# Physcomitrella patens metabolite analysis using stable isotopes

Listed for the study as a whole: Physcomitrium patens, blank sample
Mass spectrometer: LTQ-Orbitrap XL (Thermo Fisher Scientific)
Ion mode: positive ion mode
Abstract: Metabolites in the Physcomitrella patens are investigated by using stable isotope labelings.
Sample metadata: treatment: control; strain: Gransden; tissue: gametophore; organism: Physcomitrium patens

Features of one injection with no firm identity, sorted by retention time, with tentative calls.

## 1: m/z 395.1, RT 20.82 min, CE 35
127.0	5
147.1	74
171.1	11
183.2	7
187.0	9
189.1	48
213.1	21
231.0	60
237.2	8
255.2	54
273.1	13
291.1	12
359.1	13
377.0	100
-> Best ion formula, uncertain: C18H19O10+. The call may need more than this one scan.

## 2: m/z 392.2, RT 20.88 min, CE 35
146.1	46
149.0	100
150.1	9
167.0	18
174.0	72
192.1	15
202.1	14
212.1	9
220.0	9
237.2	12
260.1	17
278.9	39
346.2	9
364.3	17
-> Best ion formula, uncertain: C20H30N3O5+. The call may need more than this one scan.

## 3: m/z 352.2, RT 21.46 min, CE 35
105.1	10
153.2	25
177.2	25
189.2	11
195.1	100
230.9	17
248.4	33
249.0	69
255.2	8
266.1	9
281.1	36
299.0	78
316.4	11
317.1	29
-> Best ion formula, uncertain: C14H26NO9+. The call may need more than this one scan.

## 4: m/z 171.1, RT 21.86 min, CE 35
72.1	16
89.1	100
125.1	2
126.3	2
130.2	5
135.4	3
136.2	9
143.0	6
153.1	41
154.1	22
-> Best ion formula, uncertain: C9H19N2O+. The call may need more than this one scan.

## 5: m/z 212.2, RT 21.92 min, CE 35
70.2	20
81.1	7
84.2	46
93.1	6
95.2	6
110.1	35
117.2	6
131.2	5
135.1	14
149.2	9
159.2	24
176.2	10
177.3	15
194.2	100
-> Best ion formula, uncertain: C12H22NO2+. The call may need more than this one scan.

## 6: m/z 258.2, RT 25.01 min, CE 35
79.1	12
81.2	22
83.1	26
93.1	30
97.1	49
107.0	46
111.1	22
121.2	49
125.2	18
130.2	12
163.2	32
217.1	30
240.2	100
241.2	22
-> Best ion formula, uncertain: C15H32NO2+. The call may need more than this one scan.

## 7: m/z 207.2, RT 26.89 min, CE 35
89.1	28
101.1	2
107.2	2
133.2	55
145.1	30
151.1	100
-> Best ion formula, uncertain: C10H23O4+. The call may need more than this one scan.

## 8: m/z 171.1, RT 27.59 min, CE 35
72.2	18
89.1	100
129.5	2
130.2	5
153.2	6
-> Best ion formula, uncertain: C9H19N2O+. The call may need more than this one scan.

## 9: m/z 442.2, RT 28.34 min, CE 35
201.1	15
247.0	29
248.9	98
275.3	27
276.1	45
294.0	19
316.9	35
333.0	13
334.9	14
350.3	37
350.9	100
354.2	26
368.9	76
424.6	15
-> Best ion formula, uncertain: C19H32N5O7+. The call may need more than this one scan.

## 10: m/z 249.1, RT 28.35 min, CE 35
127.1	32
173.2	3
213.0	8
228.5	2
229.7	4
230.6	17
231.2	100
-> Best ion formula, uncertain: C9H13O8+. The call may need more than this one scan.

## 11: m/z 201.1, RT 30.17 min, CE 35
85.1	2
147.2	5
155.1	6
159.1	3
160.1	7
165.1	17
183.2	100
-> Best ion formula, uncertain: C11H21O3+. The call may need more than this one scan.

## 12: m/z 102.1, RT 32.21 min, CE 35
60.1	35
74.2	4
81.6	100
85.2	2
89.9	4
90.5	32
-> Best ion formula, uncertain: C5H12NO+. A better scan would help confirm this.

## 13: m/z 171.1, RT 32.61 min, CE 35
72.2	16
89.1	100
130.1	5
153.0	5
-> Best ion formula, uncertain: C9H19N2O+. The call may need more than this one scan.

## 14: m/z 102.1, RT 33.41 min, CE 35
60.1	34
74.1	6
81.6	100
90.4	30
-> Best ion formula, uncertain: C5H12NO+. A better scan would help confirm this.

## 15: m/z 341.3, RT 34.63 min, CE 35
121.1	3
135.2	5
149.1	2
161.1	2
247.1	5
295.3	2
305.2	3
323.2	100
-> Best ion formula, uncertain: C23H33O2+. The call may need more than this one scan.

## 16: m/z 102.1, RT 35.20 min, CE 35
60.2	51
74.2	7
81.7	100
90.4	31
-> Best ion formula, uncertain: C5H12NO+. A better scan would help confirm this.

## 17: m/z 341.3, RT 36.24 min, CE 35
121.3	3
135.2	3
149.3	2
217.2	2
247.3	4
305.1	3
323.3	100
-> Best ion formula, uncertain: C23H33O2+. The call may need more than this one scan.

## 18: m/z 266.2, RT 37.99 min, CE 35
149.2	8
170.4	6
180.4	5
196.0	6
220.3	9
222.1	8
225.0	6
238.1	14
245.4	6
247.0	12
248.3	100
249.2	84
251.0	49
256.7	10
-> Best ion formula, uncertain: C13H32NO4+. The call may need more than this one scan.

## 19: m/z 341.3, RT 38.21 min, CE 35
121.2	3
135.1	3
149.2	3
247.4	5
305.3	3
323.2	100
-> Best ion formula, uncertain: C23H33O2+. The call may need more than this one scan.

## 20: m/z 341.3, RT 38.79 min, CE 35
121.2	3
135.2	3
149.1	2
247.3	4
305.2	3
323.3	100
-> Best ion formula, uncertain: C23H33O2+. The call may need more than this one scan.

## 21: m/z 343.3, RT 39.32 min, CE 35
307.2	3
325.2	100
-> Best ion formula, uncertain: C20H39O2S+. The call may need more than this one scan.

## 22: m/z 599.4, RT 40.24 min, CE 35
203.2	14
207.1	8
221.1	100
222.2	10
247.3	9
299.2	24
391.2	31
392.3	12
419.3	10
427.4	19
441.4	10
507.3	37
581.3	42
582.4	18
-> Best ion formula, uncertain: C40H55O4+. The call may need more than this one scan.

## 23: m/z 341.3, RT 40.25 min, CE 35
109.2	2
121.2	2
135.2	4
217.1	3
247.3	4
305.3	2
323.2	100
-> Best ion formula, uncertain: C23H33O2+. The call may need more than this one scan.

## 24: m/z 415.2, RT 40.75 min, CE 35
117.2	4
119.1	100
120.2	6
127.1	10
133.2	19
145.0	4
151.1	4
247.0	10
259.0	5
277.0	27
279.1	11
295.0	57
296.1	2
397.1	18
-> Best ion formula, uncertain: C24H31O6+. The call may need more than this one scan.

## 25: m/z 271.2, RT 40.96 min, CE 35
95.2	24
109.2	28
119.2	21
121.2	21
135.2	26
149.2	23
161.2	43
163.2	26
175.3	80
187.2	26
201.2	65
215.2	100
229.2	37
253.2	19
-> Best ion formula, uncertain: C20H31+. The call may need more than this one scan.

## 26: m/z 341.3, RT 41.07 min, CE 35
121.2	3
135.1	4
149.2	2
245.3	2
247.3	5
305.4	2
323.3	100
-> Best ion formula, uncertain: C23H33O2+. The call may need more than this one scan.

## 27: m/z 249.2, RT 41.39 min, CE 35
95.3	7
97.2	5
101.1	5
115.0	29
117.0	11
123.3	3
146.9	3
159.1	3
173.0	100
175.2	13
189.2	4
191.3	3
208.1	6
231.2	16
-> Best ion formula, uncertain: C13H29O4+. The call may need more than this one scan.

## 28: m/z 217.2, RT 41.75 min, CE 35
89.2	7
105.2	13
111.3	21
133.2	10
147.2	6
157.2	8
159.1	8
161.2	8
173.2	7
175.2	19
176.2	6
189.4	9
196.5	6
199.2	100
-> Best ion formula, uncertain: C12H25O3+. The call may need more than this one scan.

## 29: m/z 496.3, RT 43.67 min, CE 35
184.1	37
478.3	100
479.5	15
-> Best ion formula, uncertain: C24H51NO7P+. The call may need more than this one scan.
